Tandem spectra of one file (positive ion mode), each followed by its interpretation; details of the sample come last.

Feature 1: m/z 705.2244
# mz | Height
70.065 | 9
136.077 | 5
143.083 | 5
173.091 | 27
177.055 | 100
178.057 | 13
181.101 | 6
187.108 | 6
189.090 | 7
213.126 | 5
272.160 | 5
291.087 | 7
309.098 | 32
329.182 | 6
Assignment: Tentative composition C30H41O19+. This scan alone may not settle the call. Estimated probability 0.76. Observed at 180 s.
Peak formulas, by exact mass: 329.182 = C13H29O9+; 309.098 = C15H17O7+; 291.087 = C15H15O6+; 181.101 = C14H13+; 177.055 = C10H9O3+

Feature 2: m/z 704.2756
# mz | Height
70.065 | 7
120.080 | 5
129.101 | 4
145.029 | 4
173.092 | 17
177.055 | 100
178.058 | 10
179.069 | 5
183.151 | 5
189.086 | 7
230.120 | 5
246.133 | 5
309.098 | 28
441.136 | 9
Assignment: Low-mass fragments fit 173.092 C7H13N2O3+, 120.080 C8H10N+, 70.065 C4H8N+. No confident formula. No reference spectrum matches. Observed at 195 s.

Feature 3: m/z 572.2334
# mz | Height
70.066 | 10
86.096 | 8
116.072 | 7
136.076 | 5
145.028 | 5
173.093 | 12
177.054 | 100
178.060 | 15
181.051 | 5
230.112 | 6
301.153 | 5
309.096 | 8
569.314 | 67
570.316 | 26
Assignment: Low-mass fragments fit 86.096 C5H12N+, 70.066 C4H8N+. No confident formula. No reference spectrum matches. Observed at 200 s.

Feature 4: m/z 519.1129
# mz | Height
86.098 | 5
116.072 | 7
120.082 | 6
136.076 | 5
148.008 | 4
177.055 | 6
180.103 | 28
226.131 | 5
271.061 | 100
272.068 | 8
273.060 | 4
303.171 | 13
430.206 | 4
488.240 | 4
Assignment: Tentatively O=C(O)CC(=O)OCC1OC(Oc2cc(O)c3c(=O)cc(-c4ccc(O)cc4)oc3c2)C(O)C(O)C1O or a related isomer (C24H22O13, [M+H]+). Estimated probability 0.58. Observed at 224 s.
Peak formulas, by exact mass: 273.060 = C11H13O8+; 271.061 = C15H11O5+; 177.055 = C10H9O3+
Structure candidates, most likely first: Pelargonidin 3-O-(6-O-malonyl-glucoside), O=C(O)CC(=O)OCC1OC(Oc2cc3c(O)cc(O)cc3[o+]c2-c2ccc(O)cc2)C(O)C(O)C1O as [M]+, p=0.10; O=C(O)CC(=O)OCC1OC(Oc2cc(O)c3c(=O)cc(-c4ccc(O)cc4)oc3c2)C(O)C(O)C1O as [M+H]+, p=0.03; none of these, p=0.87

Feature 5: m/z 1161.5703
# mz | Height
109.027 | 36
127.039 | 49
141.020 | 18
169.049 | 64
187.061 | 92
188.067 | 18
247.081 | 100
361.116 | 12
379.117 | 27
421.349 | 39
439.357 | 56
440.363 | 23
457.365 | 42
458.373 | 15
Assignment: C56H89O25+; most likely C56H88O25 as [M+H]+. No structure assigned. Estimated probability 0.83. Observed at 270 s.
Peak formulas, by exact mass: 440.363 = C30H48O2+•; 439.357 = C30H47O2+; 421.349 = C30H45O+; 379.117 = C22H19O6+; 247.081 = C10H15O7+; 187.061 = C8H11O5+; 169.049 = C8H9O4+; 127.039 = C6H7O3+

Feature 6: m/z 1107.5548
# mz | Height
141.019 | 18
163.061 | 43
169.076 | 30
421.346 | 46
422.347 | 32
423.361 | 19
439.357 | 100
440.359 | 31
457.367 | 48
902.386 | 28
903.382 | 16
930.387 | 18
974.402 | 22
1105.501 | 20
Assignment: Tentatively Soyasaponin A2, CC1(C)CC2C3=CCC4C5(C)CCC(OC6OC(C(=O)O)C(O)C(O)C6OC6OC(CO)C(O)C(O)C6O)C(C)(CO)C5CCC4(C)C3(C)CCC2(C)C(OC2OCC(O)C(OC3OC(CO)C(O)C(O)C3O)C2O)C1O or a related isomer (C53H86O24, [M+H]+). This scan alone may not settle the call. Estimated probability 0.53. Observed at 274 s.
Peak formulas, by exact mass: 457.367 = C30H49O3+; 439.357 = C30H47O2+; 423.361 = C30H47O+; 421.346 = C30H45O+; 163.061 = C6H11O5+; 141.019 = C6H5O4+
Structure candidates for C53H86O24 [M+H]+, most likely first: Soyasaponin A2, CC1(C)CC2C3=CCC4C5(C)CCC(OC6OC(C(=O)O)C(O)C(O)C6OC6OC(CO)C(O)C(O)C6O)C(C)(CO)C5CCC4(C)C3(C)CCC2(C)C(OC2OCC(O)C(OC3OC(CO)C(O)C(O)C3O)C2O)C1O, p=0.53; CC1(C)CC2C3=CCC4C5(C)CCC(OC6OC(C(=O)O)C(O)C(O)C6OC6OC(CO)C(O)C(O)C6O)C(C)(CO)C5CCC4(C)C3(C)CCC2(C)C(OC2OCC(O)C(O)C2OC2OC(CO)C(O)C(O)C2O)C1O, p=0.13; CC1(C)CC2C3=CCC4C5(C)CCC(OC6OC(C(=O)O)C(O)C(O)C6OC6OC(CO)C(O)C(O)C6OC6OC(CO)C(O)C(O)C6O)C(C)(CO)C5CCC4(C)C3(C)CCC2(C)C(OC2OCC(O)C(O)C2O)C1O, p=0.09; none of these, p=0.25

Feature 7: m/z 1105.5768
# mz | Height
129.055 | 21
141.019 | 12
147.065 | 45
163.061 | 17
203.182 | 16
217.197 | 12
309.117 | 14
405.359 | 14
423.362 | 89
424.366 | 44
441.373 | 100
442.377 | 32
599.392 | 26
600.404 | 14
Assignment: Tentatively CC1OC(OC2C(OC3C(OC4C(OC5CCC6(C)C(CCC7(C)C6CC=C6C8CC(C)(C)CC(O)C8(C)CCC67C)C5(C)CO)OC(C(=O)O)C(O)C4O)OC(CO)C(O)C3O)OC(CO)C(O)C2O)C(O)C(O)C1O or a related isomer (C54H88O23, [M+H]+). Estimated probability 0.52. Observed at 308 s.
Peak formulas, by exact mass: 441.373 = C30H49O2+; 423.362 = C30H47O+; 405.359 = C23H49O5+; 309.117 = C12H21O9+; 163.061 = C6H11O5+; 147.065 = C6H11O4+; 141.019 = C6H5O4+; 129.055 = C6H9O3+
Structure candidates for C54H88O23 [M+H]+, most likely first: Primulic acid, CC1OC(OC2C(OC3CCC4(C)C(CCC5(C)C4CC=C4C6CC(C)(C)CCC6(CO)C(O)CC45C)C3(C)C)OC(C(=O)O)C(OC3OC(COC4OC(CO)C(O)C(O)C4O)C(O)C(O)C3O)C2O)C(O)C(O)C1O, p=0.09; CC1OC(OC2C(OC3OC(CO)C(O)C(O)C3OC3OC(CO)C(O)C(O)C3O)OC(C(=O)OC3CCC4(C)C(CCC5(C)C4CC=C4C6CC(C)(C)CCC6(CO)C(O)CC45C)C3(C)C)C(O)C2O)C(O)C(O)C1O, p=0.07; CC1OC(OC2C(OC3C(OC4C(OC5CCC6(C)C(CCC7(C)C6CC=C6C8CC(C)(C)CC(O)C8(C)CCC67C)C5(C)CO)OC(C(=O)O)C(O)C4O)OC(CO)C(O)C3O)OC(CO)C(O)C2O)C(O)C(O)C1O, p=0.05; Comploside II, CC1OC(OC2C(OC3C(OC4CCC5(C)C(CCC6(C)C5CC=C5C7CC(C)(C)CC(OC8OC(CO)C(O)C(O)C8O)C7(C)CCC56C)C4(C)CO)OC(C(=O)O)C(O)C3O)OC(CO)C(O)C2O)C(O)C(O)C1O, p=0.05; none of these, p=0.74

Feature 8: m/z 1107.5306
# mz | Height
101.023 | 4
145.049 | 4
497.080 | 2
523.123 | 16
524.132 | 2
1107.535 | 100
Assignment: C54H84NaO22+; most likely C54H84O22 as [M+Na]+. No structure assigned. Observed at 333 s.

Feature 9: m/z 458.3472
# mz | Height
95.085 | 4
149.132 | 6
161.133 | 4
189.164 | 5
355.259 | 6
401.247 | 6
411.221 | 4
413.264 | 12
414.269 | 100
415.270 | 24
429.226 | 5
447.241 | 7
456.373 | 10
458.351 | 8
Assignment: Tentative composition C25H48NO6+. Much of the strong signal is not assigned to this ion. Observed at 341 s.

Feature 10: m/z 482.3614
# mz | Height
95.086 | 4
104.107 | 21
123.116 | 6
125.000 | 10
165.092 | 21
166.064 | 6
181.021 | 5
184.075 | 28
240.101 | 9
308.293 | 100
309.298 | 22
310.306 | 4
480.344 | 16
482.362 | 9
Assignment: Ion formula C24H53NO6P+; adduct and structure open. Observed at 402 s.

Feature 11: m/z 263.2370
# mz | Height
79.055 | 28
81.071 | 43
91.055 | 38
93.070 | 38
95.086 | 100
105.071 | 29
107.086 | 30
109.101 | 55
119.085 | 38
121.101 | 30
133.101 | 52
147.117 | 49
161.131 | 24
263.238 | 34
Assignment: Ion formula C18H31O+; adduct and structure open. Likely class: Fatty Acyls. Estimated probability 1.00. Observed at 407 s.
Peak formulas, by exact mass: 263.238 = C18H31O+ (precursor); 147.117 = C11H15+; 133.101 = C10H13+; 121.101 = C9H13+; 119.085 = C9H11+; 109.101 = C8H13+; 107.086 = C8H11+; 105.071 = C8H9+; 95.086 = C7H11+; 93.070 = C7H9+; 91.055 = C7H7+; 81.071 = C6H9+; 79.055 = C6H7+

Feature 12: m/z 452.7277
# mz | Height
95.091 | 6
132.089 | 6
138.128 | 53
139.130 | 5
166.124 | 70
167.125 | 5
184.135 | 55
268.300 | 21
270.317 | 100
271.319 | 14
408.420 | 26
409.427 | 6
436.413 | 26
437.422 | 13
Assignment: Low-mass fragments fit 166.124 C10H16NO+, 138.128 C9H16N+. No confident formula. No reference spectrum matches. Observed at 550 s.

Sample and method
Sample origin: Acinonyx jubatus
Instrument: maXis
Study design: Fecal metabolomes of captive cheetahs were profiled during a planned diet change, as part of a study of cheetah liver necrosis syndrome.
Sample: material: feces; method: C18 UHPLC, maXis Q-TOF, positive mode; treatment: beef-only diet; extract: 50% methanol
Study: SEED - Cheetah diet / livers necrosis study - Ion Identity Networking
Tags: cheetah, liver, diet, food, fecal
